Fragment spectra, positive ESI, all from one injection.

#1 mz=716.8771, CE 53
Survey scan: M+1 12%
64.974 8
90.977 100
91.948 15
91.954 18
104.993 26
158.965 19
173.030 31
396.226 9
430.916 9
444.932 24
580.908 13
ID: Likely salt cluster ion: C11H12O20Na11+. (p = 0.69). Elutes at 11.8 min.

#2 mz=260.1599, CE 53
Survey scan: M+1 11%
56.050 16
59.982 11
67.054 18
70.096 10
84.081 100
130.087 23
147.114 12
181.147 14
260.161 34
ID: Ion C11H22N3O4+, likely [M+H]+ of C11H21N3O4; structure open. (p = 0.80). Elutes at 14.8 min.
Ranked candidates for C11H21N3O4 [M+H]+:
- KHP dipeptide, NCCCCC(N)C(=O)N1CC(O)CC1C(=O)O, p=0.11
- something else, p=0.89
Peak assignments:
- m/z 260.161 precursor
- m/z 147.114 C6H15N2O2+
- m/z 130.087 C6H12NO2+
- m/z 84.081 C5H10N+
- m/z 67.054 C5H7+
- m/z 56.050 C3H6N+

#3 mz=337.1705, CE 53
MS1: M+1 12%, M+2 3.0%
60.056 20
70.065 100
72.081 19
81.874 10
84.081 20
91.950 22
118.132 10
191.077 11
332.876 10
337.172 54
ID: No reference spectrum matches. Formula candidates: C12H25N4O7+ (57% of fragment height). Elutes at 16.8 min.

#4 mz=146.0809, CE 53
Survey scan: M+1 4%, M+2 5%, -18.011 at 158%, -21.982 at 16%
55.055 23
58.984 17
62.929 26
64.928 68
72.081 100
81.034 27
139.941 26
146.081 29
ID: Ion C6H12NO3+, likely [M+H]+ of C6H11NO3; structure open. (p = 0.70). Elutes at 20.3 min.
Ranked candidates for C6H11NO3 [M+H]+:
- 3-amino-4-methyl-2-oxopentanoic acid, CC(C)C(N)C(=O)C(=O)O, p=0.18
- 3-amino-2-oxohexanoic acid, CCCC(N)C(=O)C(=O)O, p=0.05
- 6-amino-2-oxohexanoic acid, NCCCCC(=O)C(=O)O, p=0.03
- something else, p=0.74
Peak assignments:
- m/z 146.081 precursor
- m/z 81.034 C5H5O+ loss of CH7NO2
- m/z 72.081 C4H10N+ loss of C2H2O3
- m/z 55.055 C4H7+ loss of C2H5NO3

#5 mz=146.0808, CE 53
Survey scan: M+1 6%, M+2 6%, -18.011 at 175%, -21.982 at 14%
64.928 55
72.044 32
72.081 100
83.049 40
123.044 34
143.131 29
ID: Ion C6H12NO3+, likely [M+H]+ of C6H11NO3; structure open. (p = 0.76). Elutes at 19.9 min.
Ranked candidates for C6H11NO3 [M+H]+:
- 3-amino-4-methyl-2-oxopentanoic acid, CC(C)C(N)C(=O)C(=O)O, p=0.09
- 2-formamido-3-methylbutanoic acid, CC(C)C(NC=O)C(=O)O, p=0.04
- something else, p=0.87
Peak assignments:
- m/z 83.049 C5H7O+ loss of CH5NO2
- m/z 72.081 C4H10N+ loss of C2H2O3
- m/z 72.044 C3H6NO+ loss of C3H6O2

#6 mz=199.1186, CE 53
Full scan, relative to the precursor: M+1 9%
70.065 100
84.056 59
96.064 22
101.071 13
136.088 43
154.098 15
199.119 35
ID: [M+H]+ of C8H14N4O2, probably 2-amino-5-(1H-imidazol-2-ylamino)pentanoic acid, NC(CCCNc1ncc[nH]1)C(=O)O. Likely class: Carboxylic acids and derivatives. (p = 0.74). Elutes at 14.7 min.
Ranked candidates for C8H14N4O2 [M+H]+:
- 2-amino-5-(1H-imidazol-2-ylamino)pentanoic acid, NC(CCCNc1ncc[nH]1)C(=O)O, p=0.74
- something else, p=0.26
Peak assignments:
- m/z 199.119 precursor
- m/z 154.098 C7H12N3O+ loss of CH3NO
- m/z 136.088 C7H10N3+ loss of CH5NO2
- m/z 101.071 C4H9N2O+ loss of C4H6N2O
- m/z 84.056 C3H6N3+
- m/z 70.065 C4H8N+

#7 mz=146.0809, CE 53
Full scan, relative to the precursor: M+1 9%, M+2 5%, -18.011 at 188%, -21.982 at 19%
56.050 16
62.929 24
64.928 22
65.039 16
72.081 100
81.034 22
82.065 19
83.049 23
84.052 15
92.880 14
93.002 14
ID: Ion C6H12NO3+, likely [M+H]+ of C6H11NO3; structure open. (p = 0.70). Elutes at 18.9 min.
Ranked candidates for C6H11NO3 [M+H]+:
- 3-amino-4-methyl-2-oxopentanoic acid, CC(C)C(N)C(=O)C(=O)O, p=0.18
- 3-amino-2-oxohexanoic acid, CCCC(N)C(=O)C(=O)O, p=0.05
- 6-amino-2-oxohexanoic acid, NCCCCC(=O)C(=O)O, p=0.03
- something else, p=0.74
Peak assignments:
- m/z 83.049 C5H7O+ loss of CH5NO2
- m/z 82.065 C5H8N+ loss of CH2O2 + H2O
- m/z 81.034 C5H5O+ loss of CH7NO2
- m/z 72.081 C4H10N+ loss of C2H2O3
- m/z 65.039 C5H5+ loss of CH7NO3
- m/z 56.050 C3H6N+ loss of C3H6O3

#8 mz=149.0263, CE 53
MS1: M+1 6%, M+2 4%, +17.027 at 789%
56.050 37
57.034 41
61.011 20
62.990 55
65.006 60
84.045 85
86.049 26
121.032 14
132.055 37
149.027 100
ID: The ion is C5H9O3S+. (p = 0.95). Elutes at 12.1 min.
Peak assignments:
- m/z 149.027 precursor
- m/z 121.032 C4H9O2S+ loss of CO
- m/z 65.006 CH5OS+ loss of C4H4O2
- m/z 62.990 CH3OS+ loss of C4H6O2
- m/z 61.011 C2H5S+ loss of C3H4O3
- m/z 57.034 C3H5O+ loss of C2H4O2S

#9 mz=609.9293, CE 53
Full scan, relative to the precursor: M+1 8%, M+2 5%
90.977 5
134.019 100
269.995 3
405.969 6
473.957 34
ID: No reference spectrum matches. Formula candidates: C14H14NO20P2S+ (85% of fragment height). Top candidate: [M+H]+ of C14H13NO20P2S. Elutes at 11.3 min.

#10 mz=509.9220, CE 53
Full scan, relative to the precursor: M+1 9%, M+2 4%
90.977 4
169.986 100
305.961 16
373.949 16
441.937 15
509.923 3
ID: Likely inorganic or metal-containing ion. (p = 0.80). Elutes at 11.2 min.

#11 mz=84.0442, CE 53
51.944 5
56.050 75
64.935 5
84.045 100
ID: Ion C4H6NO+, likely [M+H]+ of C4H5NO; structure open. (p = 0.82) The spectrum may be mixed. Elutes at 18.5 min.
Peak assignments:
- m/z 84.045 precursor
- m/z 56.050 C3H6N+ loss of CO

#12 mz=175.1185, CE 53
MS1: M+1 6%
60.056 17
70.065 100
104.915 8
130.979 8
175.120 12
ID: [M+H]+ of C6H14N4O2; a weak lead is Arginine, NC(N)=NCCCC(N)C(=O)O or something close to it. Likely class: Carboxylic acids and derivatives. (p = 0.61). Elutes at 18.2 min.
Ranked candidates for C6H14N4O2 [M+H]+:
- Arginine, NC(N)=NCCCC(N)C(=O)O, p=0.48
- something else, p=0.52
Peak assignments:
- m/z 175.120 precursor
- m/z 70.065 C4H8N+

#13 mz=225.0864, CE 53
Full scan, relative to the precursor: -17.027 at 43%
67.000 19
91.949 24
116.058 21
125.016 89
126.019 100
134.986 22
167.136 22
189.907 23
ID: The ion is C12H15ClNO+. The selected precursor is its M+1 isotope peak. Elutes at 19.6 min.

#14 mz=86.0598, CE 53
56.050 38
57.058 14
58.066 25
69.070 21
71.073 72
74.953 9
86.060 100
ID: Ion C4H8NO+, likely [M+H]+ of C4H7NO; structure open. The spectrum may be mixed. Elutes at 15.1 min.

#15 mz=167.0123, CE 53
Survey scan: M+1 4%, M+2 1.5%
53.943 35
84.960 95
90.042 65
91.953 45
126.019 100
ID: Likely inorganic or metal-containing ion. This scan alone may not settle the call. (p = 0.78). Elutes at 18.5 min.

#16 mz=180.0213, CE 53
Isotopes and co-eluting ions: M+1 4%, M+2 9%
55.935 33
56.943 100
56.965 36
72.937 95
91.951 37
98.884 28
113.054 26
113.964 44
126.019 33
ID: Likely inorganic or metal-containing ion. (p = 0.80). Elutes at 13.5 min.

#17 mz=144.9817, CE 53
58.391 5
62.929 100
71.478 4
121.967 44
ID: Likely inorganic or metal-containing ion. (p = 0.80). Elutes at 16.5 min.

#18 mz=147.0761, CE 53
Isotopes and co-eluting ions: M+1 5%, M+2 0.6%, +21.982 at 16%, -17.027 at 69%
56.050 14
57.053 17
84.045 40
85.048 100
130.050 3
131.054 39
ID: The ion is C5H11N2O3+. Much of the strong signal is not assigned to this ion. Elutes at 12.0 min.

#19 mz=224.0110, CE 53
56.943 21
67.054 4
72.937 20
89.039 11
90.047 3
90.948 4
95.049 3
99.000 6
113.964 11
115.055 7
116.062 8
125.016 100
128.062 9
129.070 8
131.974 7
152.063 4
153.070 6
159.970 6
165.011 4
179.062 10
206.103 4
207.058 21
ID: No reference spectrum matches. No confident formula. The spectrum may be mixed. Elutes at 13.5 min.

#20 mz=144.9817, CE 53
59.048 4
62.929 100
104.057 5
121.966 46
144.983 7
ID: Likely inorganic or metal-containing ion. (p = 0.65). Elutes at 17.0 min.

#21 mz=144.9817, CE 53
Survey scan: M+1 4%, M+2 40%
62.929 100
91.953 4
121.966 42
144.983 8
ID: Likely inorganic or metal-containing ion. (p = 0.80). Elutes at 13.5 min.

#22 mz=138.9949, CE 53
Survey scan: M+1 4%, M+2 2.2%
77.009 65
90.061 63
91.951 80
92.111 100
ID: Likely inorganic or metal-containing ion. This scan alone may not settle the call. (p = 0.78). Elutes at 13.5 min.

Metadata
Organism: Rattus norvegicus
Mass spectrometer: Thermo Q Exactive Orbitrap
Preparation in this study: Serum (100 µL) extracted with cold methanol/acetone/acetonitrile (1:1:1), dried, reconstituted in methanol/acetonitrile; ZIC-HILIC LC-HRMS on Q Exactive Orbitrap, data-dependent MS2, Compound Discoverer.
Time: 3 weeks treatment
Material: serum
Treatment: vehicle (saline)
Health: control (group housed)
Sample: group: Control
Dataset: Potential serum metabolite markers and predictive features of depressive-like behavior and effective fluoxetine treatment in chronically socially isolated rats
